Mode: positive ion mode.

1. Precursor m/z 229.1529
97.9678 18
110.0695 23
113.1060 21 C6H13N2+
116.0686 100 C5H10NO2+
117.0558 19
120.0790 18 C8H10N+
121.0802 18
125.0684 26 C6H9N2O+
145.9270 25
181.0973 26 C9H13N2O2+
Call: Ion formula probably C11H21N2O3+. This ion alone may not settle the call. (p = 0.51). Retention time: 1.6 min.

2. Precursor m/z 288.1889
110.0698 51 C5H8N3+
116.0692 17 C5H10NO2+
118.0853 31 C5H12NO2+
120.0796 57 C8H10N+
129.1008 100 C6H13N2O+
130.0842 14 C6H12NO2+
136.0737 22 C8H10NO+
143.1163 20 C7H15N2O+
171.1133 15
175.1067 42 C7H15N2O3+
Call: Ion C13H26N3O4+, likely [M+H]+ of C13H25N3O4; structure open. This scan alone may not settle the call. (p = 0.71). Retention time: 3.6 min.

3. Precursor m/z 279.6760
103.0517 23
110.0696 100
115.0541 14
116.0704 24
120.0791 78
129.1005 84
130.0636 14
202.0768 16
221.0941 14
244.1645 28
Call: Not annotated. Retention time: 3.6 min.

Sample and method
The study covers: Xenorhabdus, Photorhabdus
Mass spectrometer: impact
Preparation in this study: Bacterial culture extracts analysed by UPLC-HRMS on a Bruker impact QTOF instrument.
Study: Xenorhabdus Photorhabdus GoetheUni
